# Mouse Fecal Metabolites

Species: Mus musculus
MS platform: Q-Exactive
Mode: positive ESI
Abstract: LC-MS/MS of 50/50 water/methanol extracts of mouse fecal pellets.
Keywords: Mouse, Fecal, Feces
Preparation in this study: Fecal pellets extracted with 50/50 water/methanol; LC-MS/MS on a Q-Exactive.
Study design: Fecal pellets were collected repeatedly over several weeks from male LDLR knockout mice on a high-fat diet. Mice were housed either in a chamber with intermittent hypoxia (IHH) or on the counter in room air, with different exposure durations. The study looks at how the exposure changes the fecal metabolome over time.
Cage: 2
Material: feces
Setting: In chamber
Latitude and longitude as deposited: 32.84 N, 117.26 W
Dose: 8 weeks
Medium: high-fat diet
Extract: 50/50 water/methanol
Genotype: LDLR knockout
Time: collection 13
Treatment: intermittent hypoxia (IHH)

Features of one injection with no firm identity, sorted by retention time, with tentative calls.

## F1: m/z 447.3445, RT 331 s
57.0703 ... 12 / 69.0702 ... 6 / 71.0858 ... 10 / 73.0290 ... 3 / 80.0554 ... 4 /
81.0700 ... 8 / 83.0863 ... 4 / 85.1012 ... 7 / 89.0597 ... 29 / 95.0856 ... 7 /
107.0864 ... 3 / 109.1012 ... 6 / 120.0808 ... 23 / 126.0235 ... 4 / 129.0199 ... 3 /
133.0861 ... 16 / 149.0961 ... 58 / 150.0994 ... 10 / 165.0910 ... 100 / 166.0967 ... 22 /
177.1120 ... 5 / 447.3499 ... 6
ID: Fragments with one fitting formula: 120.0808 C8H10N+, 109.1012 C8H13+, 95.0856 C7H11+, 89.0597 C4H9O2+, 85.1012 C6H13+, 81.0700 C6H9+, 71.0858 C5H11+, 69.0702 C5H9+, 57.0703 C4H9+. Commonly read as 120.0808 (phenylalanine immonium), 89.0597 (polyethylene glycol unit), though other structures fit.

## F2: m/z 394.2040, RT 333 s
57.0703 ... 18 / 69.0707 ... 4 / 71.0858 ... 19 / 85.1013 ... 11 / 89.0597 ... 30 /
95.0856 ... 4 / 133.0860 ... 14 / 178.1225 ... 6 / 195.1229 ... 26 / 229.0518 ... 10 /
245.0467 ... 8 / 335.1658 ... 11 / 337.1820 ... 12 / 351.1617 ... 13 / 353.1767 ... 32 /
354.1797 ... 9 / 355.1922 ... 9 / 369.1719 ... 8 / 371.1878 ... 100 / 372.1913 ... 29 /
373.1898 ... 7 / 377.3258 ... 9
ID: Fragments with one fitting formula: 89.0597 C4H9O2+, 85.1013 C6H13+, 71.0858 C5H11+, 57.0703 C4H9+. Commonly read as 89.0597 (polyethylene glycol unit), though other structures fit.

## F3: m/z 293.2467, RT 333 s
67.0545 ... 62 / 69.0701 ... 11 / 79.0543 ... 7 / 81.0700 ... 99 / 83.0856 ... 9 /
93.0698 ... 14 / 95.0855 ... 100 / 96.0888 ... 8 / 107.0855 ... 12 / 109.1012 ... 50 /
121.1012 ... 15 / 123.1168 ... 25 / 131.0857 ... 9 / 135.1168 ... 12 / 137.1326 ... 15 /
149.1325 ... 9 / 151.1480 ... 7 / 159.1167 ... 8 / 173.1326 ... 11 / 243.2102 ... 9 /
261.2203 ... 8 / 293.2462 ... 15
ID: A weak lead: FA 18:3 methyl ester, C19H32O2, [M+H]+.
Fragment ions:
293.2462 C19H33O2+ (precursor)
261.2203 C18H29O+ loss of CH4O
243.2102 C18H27+ loss of CH6O2
159.1167 C12H15+
151.1480 C11H19+
149.1325 C11H17+
137.1326 C10H17+
135.1168 C10H15+
131.0857 C10H11+
123.1168 C9H15+
121.1012 C9H13+
109.1012 C8H13+
107.0855 C8H11+
95.0855 C7H11+
93.0698 C7H9+
83.0856 C6H11+
81.0700 C6H9+
79.0543 C6H7+
69.0701 C5H9+
67.0545 C5H7+

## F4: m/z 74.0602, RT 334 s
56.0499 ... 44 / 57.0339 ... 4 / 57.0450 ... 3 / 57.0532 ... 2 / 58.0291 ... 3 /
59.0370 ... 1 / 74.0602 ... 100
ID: Likely formula C3H7NO ([M+H]+, ion C3H8NO+).
Possible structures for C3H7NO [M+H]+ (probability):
Aminoacetone, CC(=O)CN 0.42
Acetone oxime, CC(C)=NO 0.06
N-Methylacetamide, CNC(C)=O 0.03
3-Aminopropanal, NCCC=O 0.03
other 0.46
Fragment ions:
74.0602 C3H8NO+ (precursor)
58.0291 C2H4NO+ loss of CH4
57.0339 C3H5O+ loss of NH3
56.0499 C3H6N+ loss of H2O

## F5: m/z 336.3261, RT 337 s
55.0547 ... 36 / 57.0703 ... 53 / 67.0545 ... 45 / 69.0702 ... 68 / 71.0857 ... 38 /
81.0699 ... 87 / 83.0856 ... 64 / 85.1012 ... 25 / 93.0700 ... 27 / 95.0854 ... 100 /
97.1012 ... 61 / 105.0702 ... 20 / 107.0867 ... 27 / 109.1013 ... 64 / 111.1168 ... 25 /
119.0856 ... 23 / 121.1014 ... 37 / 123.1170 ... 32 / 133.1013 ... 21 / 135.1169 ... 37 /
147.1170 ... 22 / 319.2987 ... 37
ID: A weak lead: FA 22:2 amide, C22H41NO, [M+H]+.
Fragment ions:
319.2987 C22H39O+ loss of NH3
147.1170 C11H15+
135.1169 C10H15+
133.1013 C10H13+
123.1170 C9H15+
121.1014 C9H13+
119.0856 C9H11+
111.1168 C8H15+
109.1013 C8H13+
107.0867 C8H11+
105.0702 C8H9+
97.1012 C7H13+
95.0854 C7H11+
93.0700 C7H9+
85.1012 C6H13+
83.0856 C6H11+
81.0699 C6H9+
71.0857 C5H11+
69.0702 C5H9+
67.0545 C5H7+
57.0703 C4H9+
55.0547 C4H7+

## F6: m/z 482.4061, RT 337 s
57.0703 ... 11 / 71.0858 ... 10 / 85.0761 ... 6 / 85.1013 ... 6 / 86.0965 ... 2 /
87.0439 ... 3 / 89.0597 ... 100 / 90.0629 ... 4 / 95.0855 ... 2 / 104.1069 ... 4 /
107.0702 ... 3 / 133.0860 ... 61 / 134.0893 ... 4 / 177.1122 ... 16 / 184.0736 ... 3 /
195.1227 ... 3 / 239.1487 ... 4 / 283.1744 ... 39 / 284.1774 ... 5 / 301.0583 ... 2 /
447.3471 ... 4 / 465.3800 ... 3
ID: Likely formula C25H52O7 ([M+NH4]+, ion C25H56NO7+). Class: Organooxygen compounds.
Possible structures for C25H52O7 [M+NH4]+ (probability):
CCCCCCCCCCCCCOCCOCCOCCOCCOCCOCCO 0.27
CCCCCCCCCCCC(C)OCCOCCOCCOCCOCCOCCO (in silico) 0.08
other 0.65
Fragment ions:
283.1744 C12H27O7+
85.1013 C6H13+
71.0858 C5H11+
57.0703 C4H9+

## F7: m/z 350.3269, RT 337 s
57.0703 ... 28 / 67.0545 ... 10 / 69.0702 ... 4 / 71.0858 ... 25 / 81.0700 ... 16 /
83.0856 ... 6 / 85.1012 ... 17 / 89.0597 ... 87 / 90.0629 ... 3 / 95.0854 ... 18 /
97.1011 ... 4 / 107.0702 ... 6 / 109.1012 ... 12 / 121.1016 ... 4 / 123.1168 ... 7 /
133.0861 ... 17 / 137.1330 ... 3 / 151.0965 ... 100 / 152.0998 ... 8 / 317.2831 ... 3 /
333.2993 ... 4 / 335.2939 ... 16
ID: Tentatively 2-[2-(2-tridecoxyethoxy)ethoxy]ethanol, CCCCCCCCCCCCCOCCOCCOCCO or a related isomer (C19H40O4, [M+NH4]+). Class: Organooxygen compounds.
Possible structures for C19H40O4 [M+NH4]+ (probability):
2-[2-(2-tridecoxyethoxy)ethoxy]ethanol, CCCCCCCCCCCCCOCCOCCOCCO 0.55
2-[2-[2-(11-methyldodecoxy)ethoxy]ethoxy]ethanol, CC(C)CCCCCCCCCCOCCOCCOCCO 0.07
other 0.38
Fragment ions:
151.0965 C6H15O4+
123.1168 C9H15+
109.1012 C8H13+
107.0702 C4H11O3+
97.1011 C7H13+
95.0854 C7H11+
85.1012 C6H13+
83.0856 C6H11+
81.0700 C6H9+
71.0858 C5H11+
69.0702 C5H9+
67.0545 C5H7+
57.0703 C4H9+

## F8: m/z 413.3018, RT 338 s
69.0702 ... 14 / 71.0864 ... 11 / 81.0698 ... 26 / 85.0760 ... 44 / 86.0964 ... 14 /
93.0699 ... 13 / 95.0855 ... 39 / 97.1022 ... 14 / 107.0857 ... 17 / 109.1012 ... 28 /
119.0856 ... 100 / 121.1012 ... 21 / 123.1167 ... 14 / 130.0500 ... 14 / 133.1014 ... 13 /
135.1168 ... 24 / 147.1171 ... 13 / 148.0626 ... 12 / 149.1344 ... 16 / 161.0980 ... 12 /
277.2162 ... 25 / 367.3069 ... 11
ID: Fragments with one fitting formula: 147.1171 C11H15+, 135.1168 C10H15+, 133.1014 C10H13+, 130.0500 C5H8NO3+, 123.1167 C9H15+, 121.1012 C9H13+, 119.0856 C9H11+, 109.1012 C8H13+, 107.0857 C8H11+, 97.1022 C7H13+, 95.0855 C7H11+, 93.0699 C7H9+, 86.0964 C5H12N+, 85.0760 C4H9N2+, 81.0698 C6H9+, 71.0864 C5H11+, 69.0702 C5H9+. Candidate ion formulas, none certain: C22H41N2O5+ (92% of fragment height).
